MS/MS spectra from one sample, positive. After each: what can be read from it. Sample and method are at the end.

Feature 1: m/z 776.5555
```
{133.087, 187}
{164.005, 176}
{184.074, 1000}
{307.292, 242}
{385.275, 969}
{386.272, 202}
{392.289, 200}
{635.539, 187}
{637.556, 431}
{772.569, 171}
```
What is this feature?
Best ion formula, uncertain: C45H79NO7P+. (p = 0.58). RT 8.8 min.
Peaks:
637.556: C43H73O3+ (C2H6NO4P lost)
635.539: C43H71O3+ (C2H8NO4P lost)
385.275: C25H37O3+
184.074: C5H15NO4P+

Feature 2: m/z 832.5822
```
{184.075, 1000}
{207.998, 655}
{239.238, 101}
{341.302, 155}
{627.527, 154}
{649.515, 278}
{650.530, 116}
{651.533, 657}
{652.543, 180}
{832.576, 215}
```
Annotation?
Likely formula C48H82NO8P ([M+H]+, ion C48H83NO8P+). Likely class: Glycerophospholipids. (p = 0.75). RT 13.3 min.
Peaks:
832.576: C48H83NO8P+ (precursor)
239.238: C16H31O+
184.075: C12H10NO+

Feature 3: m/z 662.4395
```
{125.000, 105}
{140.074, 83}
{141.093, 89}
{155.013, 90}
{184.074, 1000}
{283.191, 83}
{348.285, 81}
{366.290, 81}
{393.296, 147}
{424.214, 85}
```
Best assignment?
Tentatively the lipid PS O-28:2 (C34H64NO9P, [M+H]+). A better scan would help confirm this. (p = 0.69). RT 7.9 min.
Peaks:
283.191: C16H27O4+
184.074: C5H15NO4P+
125.000: C2H6O4P+

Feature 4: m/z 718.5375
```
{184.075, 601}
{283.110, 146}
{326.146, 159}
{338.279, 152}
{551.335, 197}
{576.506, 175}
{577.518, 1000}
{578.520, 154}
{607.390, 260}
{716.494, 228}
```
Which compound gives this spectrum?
Ion formula C39H77NO8P+; adduct and structure open. RT 10.6 min.

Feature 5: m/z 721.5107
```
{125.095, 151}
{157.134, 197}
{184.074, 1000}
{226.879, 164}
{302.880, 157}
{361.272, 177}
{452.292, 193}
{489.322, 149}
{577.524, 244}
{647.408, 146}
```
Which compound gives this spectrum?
By mass alone: 157.134 C8H17N2O+. No confident formula. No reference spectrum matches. RT 13.1 min.

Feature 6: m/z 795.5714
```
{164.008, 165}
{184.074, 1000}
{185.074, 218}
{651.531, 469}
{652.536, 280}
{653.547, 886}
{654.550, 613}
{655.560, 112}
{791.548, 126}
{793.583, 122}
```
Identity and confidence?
Neutral losses: C2H8NO4P to 654.550. No confident formula. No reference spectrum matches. RT 9.9 min.

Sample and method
Species: Mus musculus
Instrument: maXis
Extract: ethanol-water (9:1)
Sex: female
Genotype: specific pathogen free
Health: healthy
Method: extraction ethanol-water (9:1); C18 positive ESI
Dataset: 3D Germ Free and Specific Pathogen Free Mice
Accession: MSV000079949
